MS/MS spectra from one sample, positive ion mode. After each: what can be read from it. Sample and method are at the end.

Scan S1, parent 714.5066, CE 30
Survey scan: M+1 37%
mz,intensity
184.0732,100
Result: Tentative composition C39H73NO8P+. Retention 7.0 min.

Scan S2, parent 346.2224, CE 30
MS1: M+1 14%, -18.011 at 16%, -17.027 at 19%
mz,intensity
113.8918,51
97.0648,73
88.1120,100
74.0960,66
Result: Tentative composition C17H32NO6+. Retention 7.0 min.

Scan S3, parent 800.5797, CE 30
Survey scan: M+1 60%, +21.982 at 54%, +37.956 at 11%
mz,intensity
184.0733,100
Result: Probably PC 36:3;O, C44H82NO9P, as [M+H]+. Retention 7.0 min.

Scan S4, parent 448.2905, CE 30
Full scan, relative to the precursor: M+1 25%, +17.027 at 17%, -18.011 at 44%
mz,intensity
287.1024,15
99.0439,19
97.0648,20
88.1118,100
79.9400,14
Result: Small ions: 99.0439 C5H7O2+, 97.0648 C6H9O+, 88.1118 C5H14N+. Formula candidates: C22H42NO8+ 0.79. Retention 7.0 min.

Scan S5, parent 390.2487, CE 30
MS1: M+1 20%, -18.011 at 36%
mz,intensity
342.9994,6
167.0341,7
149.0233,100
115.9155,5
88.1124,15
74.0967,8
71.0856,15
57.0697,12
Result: Small ions: 88.1124 C5H14N+, 74.0967 C4H12N+, 71.0856 C5H11+, 57.0697 C4H9+. Retention 6.9 min.

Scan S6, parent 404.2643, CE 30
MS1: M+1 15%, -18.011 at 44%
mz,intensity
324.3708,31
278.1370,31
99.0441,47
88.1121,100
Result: Tentative composition C20H38NO7+. A better scan would help confirm this. Retention 7.0 min.

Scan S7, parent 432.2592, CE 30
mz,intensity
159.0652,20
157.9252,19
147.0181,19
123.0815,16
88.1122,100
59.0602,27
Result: Small ions: 159.0652 C7H11O4+, 88.1122 C5H14N+, 59.0602 C2H7N2+. The spectrum may be mixed. Retention 6.9 min.

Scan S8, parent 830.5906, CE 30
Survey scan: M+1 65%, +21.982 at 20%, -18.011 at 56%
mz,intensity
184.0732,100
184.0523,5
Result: Tentative composition C45H85NO10P+. Retention 6.9 min.

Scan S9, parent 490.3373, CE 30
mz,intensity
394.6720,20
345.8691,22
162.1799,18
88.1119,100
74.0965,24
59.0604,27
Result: Small ions: 88.1119 C5H14N+, 74.0965 C4H12N+, 59.0604 C2H7N2+. The spectrum may be mixed. Retention 6.9 min.

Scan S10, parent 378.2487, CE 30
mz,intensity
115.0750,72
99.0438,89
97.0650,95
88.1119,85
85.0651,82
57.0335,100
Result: Tentative composition C18H36NO7+. The spectrum may be mixed. Retention 6.9 min.
Ranked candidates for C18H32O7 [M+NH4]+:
  CC1OC(OC2CCC(OC3CCC(O)OC3C)OC2C)CCC1O (10%)
  not listed (90%)

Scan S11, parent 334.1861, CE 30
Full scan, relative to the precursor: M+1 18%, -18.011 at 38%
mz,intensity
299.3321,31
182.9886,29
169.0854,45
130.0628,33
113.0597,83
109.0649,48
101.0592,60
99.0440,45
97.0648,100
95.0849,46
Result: The ion is C15H28NO7+. A better scan would help confirm this. Retention 6.9 min.

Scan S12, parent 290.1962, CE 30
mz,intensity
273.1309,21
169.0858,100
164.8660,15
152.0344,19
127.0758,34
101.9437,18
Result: Tentative composition C14H28NO5+. A better scan would help confirm this. Some main peaks are unassigned, so the spectrum may be mixed. The spectrum may be mixed. Retention 7.0 min.

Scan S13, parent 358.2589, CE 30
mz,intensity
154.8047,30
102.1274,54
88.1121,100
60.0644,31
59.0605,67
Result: Tentative composition C19H36NO5+. A better scan would help confirm this. The spectrum may be mixed. Retention 6.9 min.

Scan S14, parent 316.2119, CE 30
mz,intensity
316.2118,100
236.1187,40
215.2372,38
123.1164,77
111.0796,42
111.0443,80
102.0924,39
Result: Tentative composition C16H30NO5+. The spectrum may be mixed. Retention 6.9 min.

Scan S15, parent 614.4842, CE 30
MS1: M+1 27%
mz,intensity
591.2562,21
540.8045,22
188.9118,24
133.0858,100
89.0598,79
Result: C31H68NO10+; most likely C31H64O10 as [M+NH4]+. No structure assigned. Retention 7.0 min.
Ranked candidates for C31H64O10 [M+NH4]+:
  CCCCCCCCCCCCCOCCOCCOCCOCCOCCOCCOCCOCCOCCO (18%)
  not listed (82%)

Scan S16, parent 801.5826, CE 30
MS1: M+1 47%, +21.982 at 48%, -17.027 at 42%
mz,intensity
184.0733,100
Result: A weak lead: PC 36:3;O, C44H82NO9P, [M+H]+. What was isolated is the M+1 isotope of that ion. Retention 6.9 min.

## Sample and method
Organism: Caenorhabditis elegans
Acquired on: Thermo Orbitrap ID-X Tribrid
Sample metadata: method: positive mode lipidomics, C18; time: day 1 adult; medium: NGM plates with OP50, 51 mM NaCl; genotype: osm-8(dr170) mutant; material: whole worms (day 1 adults); sample source: C.Elegans tissue
Study: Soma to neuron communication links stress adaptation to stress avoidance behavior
